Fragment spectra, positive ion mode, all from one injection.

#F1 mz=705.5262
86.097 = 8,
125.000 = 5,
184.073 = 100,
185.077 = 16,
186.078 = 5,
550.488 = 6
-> Likely the lipid PC 30:1 (C38H74NO8P, [M+H]+). What was isolated is the M+1 isotope of that ion. RT 951 s.

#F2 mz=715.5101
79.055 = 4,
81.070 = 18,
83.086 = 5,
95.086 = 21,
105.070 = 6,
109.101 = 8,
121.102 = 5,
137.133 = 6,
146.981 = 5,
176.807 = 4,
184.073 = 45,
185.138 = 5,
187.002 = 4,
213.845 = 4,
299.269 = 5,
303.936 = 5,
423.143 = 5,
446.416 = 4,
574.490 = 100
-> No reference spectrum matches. Formula: undetermined. Fragments with one fitting formula: 137.133 C10H17+, 109.101 C8H13+, 105.070 C8H9+, 95.086 C7H11+, 81.070 C6H9+. RT 951 s.

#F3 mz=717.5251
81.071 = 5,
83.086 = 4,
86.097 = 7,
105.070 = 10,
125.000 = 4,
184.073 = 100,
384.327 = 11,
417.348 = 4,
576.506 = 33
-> Best ion formula, uncertain: C39H75NO8P+. What was isolated is the M+1 isotope of that ion. RT 953 s.

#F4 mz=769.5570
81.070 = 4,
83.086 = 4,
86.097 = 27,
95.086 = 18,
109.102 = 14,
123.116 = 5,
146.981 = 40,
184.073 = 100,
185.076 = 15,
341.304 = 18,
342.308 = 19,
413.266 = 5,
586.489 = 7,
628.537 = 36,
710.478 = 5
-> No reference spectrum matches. Formula: undetermined. Fragments with one fitting formula: 109.102 C8H13+, 95.086 C7H11+, 86.097 C5H12N+. RT 955 s.

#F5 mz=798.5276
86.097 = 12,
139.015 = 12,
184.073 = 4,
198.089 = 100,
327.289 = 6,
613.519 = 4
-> Best ion formula, uncertain: C43H77NO10P+. RT 958 s.
Peak formulas, by exact mass: 198.089 C6H17NO4P+ | 184.073 C5H15NO4P+ | 139.015 C3H8O4P+ | 86.097 C5H12N+

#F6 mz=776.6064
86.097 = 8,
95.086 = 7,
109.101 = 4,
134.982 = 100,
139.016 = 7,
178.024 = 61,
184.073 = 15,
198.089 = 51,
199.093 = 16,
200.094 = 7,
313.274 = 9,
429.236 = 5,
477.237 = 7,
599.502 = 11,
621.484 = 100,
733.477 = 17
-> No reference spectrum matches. Formula: undetermined. Fragments with one fitting formula: 95.086 C7H11+, 86.097 C5H12N+. RT 962 s.

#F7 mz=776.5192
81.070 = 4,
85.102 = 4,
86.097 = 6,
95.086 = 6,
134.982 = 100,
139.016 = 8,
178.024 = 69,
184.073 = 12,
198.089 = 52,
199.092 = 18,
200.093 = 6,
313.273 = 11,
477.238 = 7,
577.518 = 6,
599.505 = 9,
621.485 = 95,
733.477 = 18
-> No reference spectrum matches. Formula: undetermined. Fragments with one fitting formula: 95.086 C7H11+, 86.097 C5H12N+. RT 963 s.

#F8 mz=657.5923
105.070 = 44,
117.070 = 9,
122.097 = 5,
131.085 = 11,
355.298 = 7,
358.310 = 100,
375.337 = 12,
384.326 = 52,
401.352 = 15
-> Best ion formula, uncertain: C42H77N2O3+. RT 970 s.

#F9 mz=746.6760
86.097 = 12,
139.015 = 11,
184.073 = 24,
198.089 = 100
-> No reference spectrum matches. Tentative formulas, best first: C46H88N3O4+ (86% of fragment height). Fragments with one fitting formula: 86.097 C5H12N+. RT 970 s.

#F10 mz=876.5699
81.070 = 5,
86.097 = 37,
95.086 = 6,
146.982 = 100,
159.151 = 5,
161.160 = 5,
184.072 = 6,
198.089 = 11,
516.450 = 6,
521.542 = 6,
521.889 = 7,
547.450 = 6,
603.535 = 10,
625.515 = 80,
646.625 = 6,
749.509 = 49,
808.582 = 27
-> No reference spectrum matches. Formula: undetermined. Fragments with one fitting formula: 95.086 C7H11+, 86.097 C5H12N+, 81.070 C6H9+. RT 976 s.

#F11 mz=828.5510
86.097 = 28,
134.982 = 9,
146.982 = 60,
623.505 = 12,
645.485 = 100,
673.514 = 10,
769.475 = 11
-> Likely formula C46H80NO8P ([M+Na]+, ion C46H80NNaO8P+). Class: Glycerophospholipids. RT 979 s.
Peak formulas, by exact mass: 645.485 C34H71NaO7P+ | 146.982 C2H5NaO4P+ | 134.982 CH5NaO4P+ | 86.097 C5H12N+

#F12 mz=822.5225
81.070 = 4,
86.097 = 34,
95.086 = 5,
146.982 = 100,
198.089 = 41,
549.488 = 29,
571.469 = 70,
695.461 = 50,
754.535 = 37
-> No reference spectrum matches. Formula: undetermined. Fragments with one fitting formula: 95.086 C7H11+, 86.097 C5H12N+. RT 982 s.

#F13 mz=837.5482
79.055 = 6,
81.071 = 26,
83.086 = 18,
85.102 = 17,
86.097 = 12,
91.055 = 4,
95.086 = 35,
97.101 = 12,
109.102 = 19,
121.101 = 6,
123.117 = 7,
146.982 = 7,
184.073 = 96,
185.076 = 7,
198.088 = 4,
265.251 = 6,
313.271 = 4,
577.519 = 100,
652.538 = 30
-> Best ion formula, uncertain: C46H79NO10P+. What was isolated is the M+1 isotope of that ion. RT 987 s.

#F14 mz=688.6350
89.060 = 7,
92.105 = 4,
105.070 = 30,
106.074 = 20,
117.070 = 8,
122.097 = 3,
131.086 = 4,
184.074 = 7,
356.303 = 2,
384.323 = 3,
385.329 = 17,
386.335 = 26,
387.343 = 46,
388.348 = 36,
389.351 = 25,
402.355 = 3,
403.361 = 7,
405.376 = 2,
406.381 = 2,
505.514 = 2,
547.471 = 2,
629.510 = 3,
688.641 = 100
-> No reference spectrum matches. Formula: undetermined. Fragments with one fitting formula: 131.086 C10H11+, 122.097 C8H12N+, 117.070 C9H9+, 105.070 C8H9+, 89.060 C4H9O2+. Commonly read as 89.060 (polyethylene glycol unit), though other structures fit. RT 991 s.

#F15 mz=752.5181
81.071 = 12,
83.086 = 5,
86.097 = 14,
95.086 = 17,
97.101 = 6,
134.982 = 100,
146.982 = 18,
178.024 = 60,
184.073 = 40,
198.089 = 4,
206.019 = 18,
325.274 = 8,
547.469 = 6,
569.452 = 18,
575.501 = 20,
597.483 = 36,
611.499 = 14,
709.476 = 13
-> Best ion formula, uncertain: C40H76NNaO8P+. Class: Glycerophospholipids. RT 994 s.
Peak formulas, by exact mass: 325.274 C20H37O3+ | 178.024 C3H10NNaO4P+ | 146.982 C2H5NaO4P+ | 134.982 CH5NaO4P+ | 97.101 C7H13+ | 95.086 C7H11+ | 86.097 C5H12N+ | 83.086 C6H11+ | 81.071 C6H9+

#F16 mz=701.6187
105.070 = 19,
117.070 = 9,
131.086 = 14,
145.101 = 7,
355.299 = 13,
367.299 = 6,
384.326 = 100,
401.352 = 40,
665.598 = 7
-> Best ion formula, uncertain: C44H81N2O4+. RT 998 s.
Ranked candidates for C44H80N2O4 [M+H]+: CCCCCCC(O)CCCCCCCCCCC(=O)NCc1cccc(CNC(=O)CCCCCCCCCCC(O)CCCCCC)c1: 0.42 | not listed: 0.58
Peak formulas, by exact mass: 145.101 C11H13+ | 131.086 C10H11+ | 117.070 C9H9+ | 105.070 C8H9+

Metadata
Source: Homo sapiens
Instrument: Exactive (Thermo Scientific)
This injection: treatment: palmitate; material: hepatoma cells; strain: HepG2; extract: chloroform/methanol
Dataset: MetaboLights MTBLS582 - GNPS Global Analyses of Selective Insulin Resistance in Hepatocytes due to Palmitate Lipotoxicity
